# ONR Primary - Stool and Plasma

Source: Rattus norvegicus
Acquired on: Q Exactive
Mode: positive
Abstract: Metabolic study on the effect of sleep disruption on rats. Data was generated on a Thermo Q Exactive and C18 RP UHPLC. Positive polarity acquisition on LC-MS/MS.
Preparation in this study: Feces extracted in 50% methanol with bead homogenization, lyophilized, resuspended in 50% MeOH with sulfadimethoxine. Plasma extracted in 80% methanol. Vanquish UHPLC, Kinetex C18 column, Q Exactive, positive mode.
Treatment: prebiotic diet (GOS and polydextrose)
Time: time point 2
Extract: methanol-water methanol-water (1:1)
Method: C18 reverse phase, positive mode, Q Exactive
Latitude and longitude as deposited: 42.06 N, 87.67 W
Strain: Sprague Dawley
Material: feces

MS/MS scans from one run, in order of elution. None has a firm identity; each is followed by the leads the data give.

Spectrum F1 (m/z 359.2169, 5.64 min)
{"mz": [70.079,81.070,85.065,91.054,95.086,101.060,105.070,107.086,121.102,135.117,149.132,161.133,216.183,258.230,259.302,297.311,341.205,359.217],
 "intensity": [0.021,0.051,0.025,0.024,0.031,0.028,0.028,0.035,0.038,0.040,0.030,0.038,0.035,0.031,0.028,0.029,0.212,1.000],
 "ann": ["","C6H9+","C5H9O+","C7H7+","C7H11+","C5H9O2+","C8H9+","C8H11+","C9H13+","C10H15+","C11H17+","C12H17+ (loss of C5H14N2O6)","","","","","","precursor"]}
Call: Tentative composition C17H31N2O6+. A better scan would help confirm this. Estimated probability 0.70.
Candidates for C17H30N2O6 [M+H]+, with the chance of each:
Bengamide E, COC(C(=O)NC1CCCCNC1=O)C(O)C(O)C(O)C=CC(C)C: 0.14
CCC12CN3CC(CC)(CN(C1)C3C(O)C(O)C(O)C(O)CO)C2=O: 0.06
COC(C(=O)N1CCCCC(N)C1=O)C(O)C(O)C(O)C=CC(C)C: 0.03
other: 0.77

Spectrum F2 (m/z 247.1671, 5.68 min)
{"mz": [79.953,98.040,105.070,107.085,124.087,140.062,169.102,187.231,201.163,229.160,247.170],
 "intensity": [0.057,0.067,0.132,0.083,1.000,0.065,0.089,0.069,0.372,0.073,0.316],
 "ann": ["","","C8H9+ (loss of C4H10N6)","C8H11+ (loss of C4H8N6)","C6H10N3+ (loss of C6H9N3)","","","","","",""]}
Call: Composition C12H19N6+; not identified further. A better scan would help confirm this. Estimated probability 0.94.

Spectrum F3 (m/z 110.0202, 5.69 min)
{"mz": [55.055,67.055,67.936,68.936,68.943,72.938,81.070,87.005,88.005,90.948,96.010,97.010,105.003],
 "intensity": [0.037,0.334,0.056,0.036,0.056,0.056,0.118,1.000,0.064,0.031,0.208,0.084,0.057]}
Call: Likely magnesium adduct ion: MgC2H4N3O+. A better scan would help confirm this. Estimated probability 0.90.

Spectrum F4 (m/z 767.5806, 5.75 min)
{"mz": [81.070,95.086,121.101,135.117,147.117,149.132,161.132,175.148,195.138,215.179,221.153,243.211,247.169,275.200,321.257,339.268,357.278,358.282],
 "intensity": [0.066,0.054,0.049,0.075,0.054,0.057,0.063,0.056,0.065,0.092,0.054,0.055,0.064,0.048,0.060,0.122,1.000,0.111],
 "ann": ["C6H9+","C7H11+","C9H13+","C10H15+","C11H15+","C11H17+","C12H17+","C13H19+","C12H19O2+","C16H23+","C14H21O2+","C18H27+","C16H23O2+","C18H27O2+","C24H33+","C24H35O+","C24H37O2+",""]}
Call: [M+H]+ of C48H78O7; a weak lead is CC(CCC(=O)OC1CCC2(C)C(CCC3C2CC(O)C2(C)C(C(C)CCC(=O)O)CCC32)C1)C1CCC2C3CCC4CC(O)CCC4(C)C3CC(O)C12C or something close to it. Class: Steroids and steroid derivatives. Estimated probability 0.51.

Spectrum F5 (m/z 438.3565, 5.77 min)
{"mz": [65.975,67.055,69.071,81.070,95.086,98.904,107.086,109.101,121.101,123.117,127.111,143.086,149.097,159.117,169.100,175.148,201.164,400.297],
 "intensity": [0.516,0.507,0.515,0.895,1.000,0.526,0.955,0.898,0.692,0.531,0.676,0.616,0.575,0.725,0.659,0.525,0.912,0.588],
 "ann": ["","C5H7+","C5H9+","C6H9+","C7H11+","","C8H11+","C8H13+","C9H13+","C9H15+","C8H15O+","C11H11+","C10H13O+","C12H15+","","C13H19+","C15H21+",""]}
Call: Likely formula C26H44O4 ([M+NH4]+, ion C26H48NO4+). Estimated probability 0.89.
Candidates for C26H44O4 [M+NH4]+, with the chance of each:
Obeticholic acid, CCC1C(O)C2C3CCC(C(C)CCC(=O)O)C3(C)CCC2C2(C)CCC(O)CC12: 0.29
CC(CCCC(C)(C)O)C1CCC2C(=CC=C3CC(O)C(O)C(O)C3)CCCC21C: 0.04
CC(C)C=CC(C)C1CCC2C3CC(O)C4(O)CC(O)CC(O)C4(C)C3CCC12C: 0.03
other: 0.64

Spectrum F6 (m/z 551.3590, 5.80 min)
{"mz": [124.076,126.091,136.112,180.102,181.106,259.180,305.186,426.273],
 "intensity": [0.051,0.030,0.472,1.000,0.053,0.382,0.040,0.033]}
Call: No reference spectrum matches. Tentative formulas, best first: C32H47N4O4+ (82% of fragment height). Fragments with one fitting formula: 136.112 C9H14N+, 124.076 C7H10NO+.

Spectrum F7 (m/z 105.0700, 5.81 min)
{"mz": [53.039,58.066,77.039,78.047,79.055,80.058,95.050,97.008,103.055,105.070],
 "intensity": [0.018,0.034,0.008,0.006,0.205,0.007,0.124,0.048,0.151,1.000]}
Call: Composition C8H9+; not identified further.

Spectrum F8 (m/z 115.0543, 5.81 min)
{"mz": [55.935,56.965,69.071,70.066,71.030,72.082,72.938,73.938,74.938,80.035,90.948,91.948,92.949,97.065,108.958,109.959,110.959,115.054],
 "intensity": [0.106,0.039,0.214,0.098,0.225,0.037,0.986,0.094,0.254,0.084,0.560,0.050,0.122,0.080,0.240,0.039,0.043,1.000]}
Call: Tentative composition C9H7+. Possibly formed in the source. Much of the strong signal is not assigned to this ion.

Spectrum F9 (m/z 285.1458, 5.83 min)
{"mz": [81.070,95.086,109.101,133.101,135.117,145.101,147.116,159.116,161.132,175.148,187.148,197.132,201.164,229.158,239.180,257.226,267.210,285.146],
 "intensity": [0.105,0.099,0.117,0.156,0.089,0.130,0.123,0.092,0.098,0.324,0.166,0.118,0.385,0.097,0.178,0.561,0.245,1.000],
 "ann": ["C6H9+","C7H11+ (loss of C9H11NaO3)","C8H13+ (loss of C8H9NaO3)","C10H13+ (loss of C6H9NaO3)","C10H15+ (loss of C6H7NaO3)","C11H13+ (loss of C5H9NaO3)","C11H15+ (loss of C5H7NaO3)","","C12H17+ (loss of C4H5NaO3)","C13H19+ (loss of C3H3NaO3)","C14H19+ (loss of C2H3NaO3)","C15H17+ (loss of CH5NaO3)","C15H21+ (loss of CHNaO3)","","","","","precursor"]}
Call: Tentative composition C16H22NaO3+. Estimated probability 0.50.

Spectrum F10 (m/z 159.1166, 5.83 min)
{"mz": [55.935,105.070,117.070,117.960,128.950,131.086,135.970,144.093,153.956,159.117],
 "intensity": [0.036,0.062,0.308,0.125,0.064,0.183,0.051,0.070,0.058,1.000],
 "ann": ["","C8H9+ (loss of C4H6)","C9H9+ (loss of C3H6)","","","C10H11+ (loss of C2H4)","","C11H12+•","","precursor"]}
Call: Tentative composition C12H15+. Estimated probability 0.82.

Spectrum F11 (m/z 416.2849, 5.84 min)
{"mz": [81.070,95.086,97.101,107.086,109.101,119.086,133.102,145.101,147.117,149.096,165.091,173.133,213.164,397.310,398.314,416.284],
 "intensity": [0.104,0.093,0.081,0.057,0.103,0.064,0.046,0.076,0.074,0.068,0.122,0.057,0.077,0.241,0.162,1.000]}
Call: Tentative composition C24H40NaO4+. The selected precursor is its M+1 isotope peak. Estimated probability 0.89.

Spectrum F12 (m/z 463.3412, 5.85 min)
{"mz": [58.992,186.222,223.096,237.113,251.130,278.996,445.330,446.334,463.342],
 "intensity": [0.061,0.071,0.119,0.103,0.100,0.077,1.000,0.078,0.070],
 "ann": ["","","C12H15O4+","C13H17O4+","","","C28H45O4+ (loss of H2O)","","precursor"]}
Call: Tentative composition C28H47O5+. Estimated probability 0.66.

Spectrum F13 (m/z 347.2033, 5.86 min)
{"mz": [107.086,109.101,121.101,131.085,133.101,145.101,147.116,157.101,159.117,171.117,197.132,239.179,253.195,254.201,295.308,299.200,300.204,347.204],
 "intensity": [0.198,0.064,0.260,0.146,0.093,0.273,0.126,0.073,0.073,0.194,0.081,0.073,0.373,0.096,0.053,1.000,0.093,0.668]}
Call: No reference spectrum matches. Tentative formulas, best first: C21H31O2S+ (83% of fragment height). Assuming C21H31O2S+: fragments: 299.200 C20H27O2+, 253.195 C19H25+, 239.179 C18H23+, 197.132 C15H17+, 171.117 C13H15+, 159.117 C12H15+, 157.101 C12H13+, 147.116 C11H15+, 145.101 C11H13+, 133.101 C10H13+, 131.085 C10H11+, 121.101 C9H13+, 109.101 C8H13+, 107.086 C8H11+. Neutral losses: CH4S to 299.200.

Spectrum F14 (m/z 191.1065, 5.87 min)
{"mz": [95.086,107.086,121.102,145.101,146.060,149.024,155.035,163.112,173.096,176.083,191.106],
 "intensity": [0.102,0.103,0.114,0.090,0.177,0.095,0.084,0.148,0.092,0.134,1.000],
 "ann": ["C7H11+ (loss of C5H4O2)","C8H11+ (loss of C4H4O2)","C9H13+ (loss of C3H2O2)","C11H13+ (loss of CH2O2)","","","","C11H15O+ (loss of CO)","C12H13O+ (loss of H2O)","C11H12O2+•","precursor"]}
Call: Composition C12H15O2+; not identified further. Estimated probability 0.98.
Candidates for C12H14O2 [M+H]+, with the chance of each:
6-ethyl-3-ethylidenecyclohexa-1,5-diene-1,4-dicarbaldehyde, CC=C1C=C(C=O)C(CC)=CC1C=O: 0.21
Precocene I, COc1ccc2c(c1)OC(C)(C)C=C2: 0.14
2,7-dimethyl-5,6-dihydronaphthalene-1,4-diol, CC1=Cc2c(O)c(C)cc(O)c2CC1: 0.04
other: 0.61

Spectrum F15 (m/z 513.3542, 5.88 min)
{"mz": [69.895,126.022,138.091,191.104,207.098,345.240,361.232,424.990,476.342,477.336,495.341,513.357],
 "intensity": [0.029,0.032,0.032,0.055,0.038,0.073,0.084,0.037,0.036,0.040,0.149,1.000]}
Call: Composition C30H50NaO5+; not identified further. A better scan would help confirm this.
